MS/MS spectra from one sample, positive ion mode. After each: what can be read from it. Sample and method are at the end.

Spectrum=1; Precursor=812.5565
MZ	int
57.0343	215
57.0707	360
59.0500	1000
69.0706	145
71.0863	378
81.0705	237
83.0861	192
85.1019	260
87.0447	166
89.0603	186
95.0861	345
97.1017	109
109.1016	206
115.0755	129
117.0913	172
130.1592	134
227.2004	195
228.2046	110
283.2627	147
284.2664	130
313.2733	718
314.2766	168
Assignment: Small ions: 130.1592 C8H20N+, 117.0913 C6H13O2+, 115.0755 C6H11O2+, 109.1016 C8H13+, 97.1017 C7H13+, 95.0861 C7H11+, 89.0603 C4H9O2+, 87.0447 C4H7O2+, 85.1019 C6H13+, 83.0861 C6H11+, 81.0705 C6H9+, 71.0863 C5H11+, 69.0706 C5H9+, 59.0500 C3H7O+, 57.0707 C4H9+, 57.0343 C3H5O+. Commonly read as 89.0603 (polyethylene glycol unit), though other structures fit. No confident formula. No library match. It comes off at 3153 s.

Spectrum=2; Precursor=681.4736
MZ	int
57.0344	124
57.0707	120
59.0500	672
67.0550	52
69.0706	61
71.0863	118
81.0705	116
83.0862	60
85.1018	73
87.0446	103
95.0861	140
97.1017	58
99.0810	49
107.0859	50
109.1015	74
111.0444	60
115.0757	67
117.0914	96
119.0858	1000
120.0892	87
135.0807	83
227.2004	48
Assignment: Small ions: 119.0858 C9H11+, 117.0914 C6H13O2+, 115.0757 C6H11O2+, 111.0444 C6H7O2+, 109.1015 C8H13+, 97.1017 C7H13+, 95.0861 C7H11+, 87.0446 C4H7O2+, 85.1018 C6H13+, 83.0862 C6H11+, 81.0705 C6H9+, 71.0863 C5H11+, 69.0706 C5H9+, 67.0550 C5H7+, 59.0500 C3H7O+, 57.0707 C4H9+, 57.0344 C3H5O+. No confident formula. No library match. It comes off at 3145 s.

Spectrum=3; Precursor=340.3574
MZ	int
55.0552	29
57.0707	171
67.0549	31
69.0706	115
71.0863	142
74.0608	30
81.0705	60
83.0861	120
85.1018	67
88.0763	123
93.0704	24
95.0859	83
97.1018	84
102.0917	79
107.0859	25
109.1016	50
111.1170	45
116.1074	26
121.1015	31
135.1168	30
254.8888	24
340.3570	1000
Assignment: Small ions: 121.1015 C9H13+, 116.1074 C6H14NO+, 111.1170 C8H15+, 109.1016 C8H13+, 107.0859 C8H11+, 102.0917 C5H12NO+, 97.1018 C7H13+, 95.0859 C7H11+, 93.0704 C7H9+, 88.0763 C4H10NO+, 85.1018 C6H13+, 83.0861 C6H11+, 81.0705 C6H9+, 74.0608 C3H8NO+, 71.0863 C5H11+, 69.0706 C5H9+, 67.0549 C5H7+, 57.0707 C4H9+. No confident formula. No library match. It comes off at 3146 s.

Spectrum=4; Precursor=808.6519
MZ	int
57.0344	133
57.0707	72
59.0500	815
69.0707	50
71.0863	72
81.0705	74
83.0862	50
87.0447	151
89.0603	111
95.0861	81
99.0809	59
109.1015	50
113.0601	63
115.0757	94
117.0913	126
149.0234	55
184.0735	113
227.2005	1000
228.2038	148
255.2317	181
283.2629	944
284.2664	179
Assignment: Small ions: 117.0913 C6H13O2+, 115.0757 C6H11O2+, 113.0601 C6H9O2+, 109.1015 C8H13+, 99.0809 C6H11O+, 95.0861 C7H11+, 89.0603 C4H9O2+, 87.0447 C4H7O2+, 81.0705 C6H9+, 71.0863 C5H11+, 69.0707 C5H9+, 59.0500 C3H7O+, 57.0707 C4H9+, 57.0344 C3H5O+. No confident formula. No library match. It comes off at 3157 s.

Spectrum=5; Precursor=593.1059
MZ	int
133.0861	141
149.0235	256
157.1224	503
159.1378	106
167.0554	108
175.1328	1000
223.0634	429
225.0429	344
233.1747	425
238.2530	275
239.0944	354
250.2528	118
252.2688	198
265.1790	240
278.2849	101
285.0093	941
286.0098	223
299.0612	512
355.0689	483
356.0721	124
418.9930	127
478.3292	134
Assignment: Reads as siloxane background ion. (p = 0.95). It comes off at 3147 s.

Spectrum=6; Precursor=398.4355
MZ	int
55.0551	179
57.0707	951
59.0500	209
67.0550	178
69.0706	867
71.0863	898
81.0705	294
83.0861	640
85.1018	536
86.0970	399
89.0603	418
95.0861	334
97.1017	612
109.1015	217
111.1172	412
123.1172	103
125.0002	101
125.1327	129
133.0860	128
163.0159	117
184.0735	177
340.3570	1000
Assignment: Small ions: 125.1327 C9H17+, 123.1172 C9H15+, 111.1172 C8H15+, 109.1015 C8H13+, 97.1017 C7H13+, 95.0861 C7H11+, 89.0603 C4H9O2+, 86.0970 C5H12N+, 85.1018 C6H13+, 83.0861 C6H11+, 81.0705 C6H9+, 71.0863 C5H11+, 69.0706 C5H9+, 67.0550 C5H7+, 59.0500 C3H7O+, 57.0707 C4H9+, 55.0551 C4H7+. Commonly read as 89.0603 (polyethylene glycol unit), though other structures fit. No confident formula. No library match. It comes off at 3139 s.

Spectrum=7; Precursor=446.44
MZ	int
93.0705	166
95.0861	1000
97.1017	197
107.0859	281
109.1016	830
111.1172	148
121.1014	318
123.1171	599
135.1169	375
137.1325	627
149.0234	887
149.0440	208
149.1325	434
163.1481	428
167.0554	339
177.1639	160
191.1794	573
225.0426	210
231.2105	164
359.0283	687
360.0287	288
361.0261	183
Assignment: Small ions: 123.1171 C9H15+, 121.1014 C9H13+, 111.1172 C8H15+, 109.1016 C8H13+, 107.0859 C8H11+, 97.1017 C7H13+, 95.0861 C7H11+, 93.0705 C7H9+. No confident formula. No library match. It comes off at 3156 s.

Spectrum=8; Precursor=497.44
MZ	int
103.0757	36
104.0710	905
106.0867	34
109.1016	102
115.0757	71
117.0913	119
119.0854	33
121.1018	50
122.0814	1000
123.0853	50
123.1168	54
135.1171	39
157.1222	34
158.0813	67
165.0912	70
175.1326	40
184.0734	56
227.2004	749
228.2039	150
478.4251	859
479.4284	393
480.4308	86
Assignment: Small ions: 122.0814 C4H12NO3+, 117.0913 C6H13O2+, 115.0757 C6H11O2+, 109.1016 C8H13+, 104.0710 C4H10NO2+. No confident formula. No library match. It comes off at 3141 s.

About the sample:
Sample origin: Theonella swinhoei
Acquired on: Q Exactive
Preparation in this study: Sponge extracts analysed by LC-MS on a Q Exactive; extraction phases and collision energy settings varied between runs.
Title: Theonella swinhoei (white chemotype)
